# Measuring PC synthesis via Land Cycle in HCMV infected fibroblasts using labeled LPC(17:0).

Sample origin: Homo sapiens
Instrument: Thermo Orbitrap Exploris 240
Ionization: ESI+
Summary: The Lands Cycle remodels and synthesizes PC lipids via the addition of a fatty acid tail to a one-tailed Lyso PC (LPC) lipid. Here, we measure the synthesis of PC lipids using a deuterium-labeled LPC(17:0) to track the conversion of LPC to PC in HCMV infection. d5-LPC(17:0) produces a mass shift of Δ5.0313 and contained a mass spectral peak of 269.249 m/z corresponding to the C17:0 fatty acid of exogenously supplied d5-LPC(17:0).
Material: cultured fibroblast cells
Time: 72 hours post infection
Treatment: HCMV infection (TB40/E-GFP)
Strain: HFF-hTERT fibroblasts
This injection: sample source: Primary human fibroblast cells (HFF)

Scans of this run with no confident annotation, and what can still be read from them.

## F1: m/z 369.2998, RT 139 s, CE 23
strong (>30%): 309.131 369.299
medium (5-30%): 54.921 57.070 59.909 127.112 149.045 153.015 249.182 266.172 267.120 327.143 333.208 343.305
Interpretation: No formula scored well. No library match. The spectrum may be mixed.

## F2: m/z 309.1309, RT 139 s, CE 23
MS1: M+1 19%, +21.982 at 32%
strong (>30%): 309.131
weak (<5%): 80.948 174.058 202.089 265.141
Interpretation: Losses from the precursor: CO2 to 265.141. Tentative composition C14H22NaO6+. May be an in-source fragment.

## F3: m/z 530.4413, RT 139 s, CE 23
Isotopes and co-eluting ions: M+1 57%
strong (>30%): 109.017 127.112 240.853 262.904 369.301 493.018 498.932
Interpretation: Tentative composition C30H60NO6+.

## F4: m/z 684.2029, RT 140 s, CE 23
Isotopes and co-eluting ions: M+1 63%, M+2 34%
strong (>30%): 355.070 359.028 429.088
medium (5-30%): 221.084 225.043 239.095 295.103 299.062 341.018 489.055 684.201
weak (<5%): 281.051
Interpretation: Reads as siloxane background ion.

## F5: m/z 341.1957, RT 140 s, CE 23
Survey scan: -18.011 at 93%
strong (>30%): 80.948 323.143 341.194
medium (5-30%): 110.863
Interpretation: Tentative composition C18H29O6+. This ion alone may not settle the call.

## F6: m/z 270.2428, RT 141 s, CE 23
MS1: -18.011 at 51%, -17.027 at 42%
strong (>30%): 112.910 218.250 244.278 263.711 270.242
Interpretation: Tentative composition C16H32NO2+. Some main peaks are unassigned, so the spectrum may be mixed.

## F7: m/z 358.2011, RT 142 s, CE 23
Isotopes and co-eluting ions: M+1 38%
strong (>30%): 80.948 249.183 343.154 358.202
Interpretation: Tentative composition C21H28NO4+. A better scan would help confirm this.

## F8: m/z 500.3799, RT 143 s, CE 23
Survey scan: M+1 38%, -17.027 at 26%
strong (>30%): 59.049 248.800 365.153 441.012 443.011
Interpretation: Tentative composition C24H54NO9+. A better scan would help confirm this.

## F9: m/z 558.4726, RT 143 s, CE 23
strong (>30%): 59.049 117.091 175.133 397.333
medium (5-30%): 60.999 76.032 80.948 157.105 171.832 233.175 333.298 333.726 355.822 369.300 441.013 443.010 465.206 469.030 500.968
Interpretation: Tentative composition C32H64NO6+. The spectrum may be mixed.

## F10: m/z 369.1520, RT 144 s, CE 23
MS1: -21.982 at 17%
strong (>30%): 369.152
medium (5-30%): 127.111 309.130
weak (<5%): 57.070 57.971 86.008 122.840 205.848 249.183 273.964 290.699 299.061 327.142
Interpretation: Losses from the precursor: C2H2O to 327.142, C2H4O2 to 309.130. Peaks explained: 327.142 C14H24NaO7+, 309.130 C14H22NaO6+, 127.111 C8H15O+, 57.070 C4H9+. Tentative composition C16H26NaO8+.

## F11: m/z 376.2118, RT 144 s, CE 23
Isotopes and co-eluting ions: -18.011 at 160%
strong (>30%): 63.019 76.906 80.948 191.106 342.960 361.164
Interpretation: Tentative composition C21H30NO5+. This ion alone may not settle the call. Some main peaks are unassigned, so the spectrum may be mixed.

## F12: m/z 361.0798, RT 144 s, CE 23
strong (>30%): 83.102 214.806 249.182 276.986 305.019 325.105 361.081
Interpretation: Reads as metal adduct ion. A better scan would help confirm this.

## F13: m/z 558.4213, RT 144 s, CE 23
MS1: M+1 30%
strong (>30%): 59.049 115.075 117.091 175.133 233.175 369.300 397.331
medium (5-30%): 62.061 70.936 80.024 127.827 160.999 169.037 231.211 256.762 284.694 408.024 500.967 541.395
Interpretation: Losses from the precursor: NH3 to 541.395. Main product ions: 397.331 C24H45O4+, 175.133 C9H19O3+, 117.091 C6H13O2+, 59.049 C3H7O+. Tentatively PPG (9), CC(O)COC(C)COC(C)COC(C)COC(C)COC(C)COC(C)COC(C)COC(C)CO or a related isomer (C27H56O10, [M+NH4]+).
Possible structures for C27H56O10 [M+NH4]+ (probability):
- PPG (9), CC(O)COC(C)COC(C)COC(C)COC(C)COC(C)COC(C)COC(C)COC(C)CO, p=36%
- other, p=64%

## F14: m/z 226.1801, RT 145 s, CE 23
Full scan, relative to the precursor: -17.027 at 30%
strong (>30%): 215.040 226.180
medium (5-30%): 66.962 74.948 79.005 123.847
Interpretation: Tentative composition C13H24NO2+.

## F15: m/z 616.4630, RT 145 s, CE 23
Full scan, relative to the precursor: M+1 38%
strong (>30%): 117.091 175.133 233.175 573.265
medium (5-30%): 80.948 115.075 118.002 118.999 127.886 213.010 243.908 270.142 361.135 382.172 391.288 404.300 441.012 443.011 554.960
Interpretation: Assigned ions: 175.133 C9H19O3+, 117.091 C6H13O2+. Tentatively PPG (10), CC(O)COC(C)COC(C)COC(C)COC(C)COC(C)COC(C)COC(C)COC(C)COC(C)CO or a related isomer (C30H62O11, [M+NH4]+).
Possible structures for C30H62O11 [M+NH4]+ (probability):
- PPG (10), CC(O)COC(C)COC(C)COC(C)COC(C)COC(C)COC(C)COC(C)COC(C)COC(C)CO, p=36%
- other, p=64%

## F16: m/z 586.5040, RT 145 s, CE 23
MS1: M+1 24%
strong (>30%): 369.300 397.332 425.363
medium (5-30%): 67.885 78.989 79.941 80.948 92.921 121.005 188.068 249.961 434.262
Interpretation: C34H68NO6+; most likely C34H64O6 as [M+NH4]+. No structure assigned.
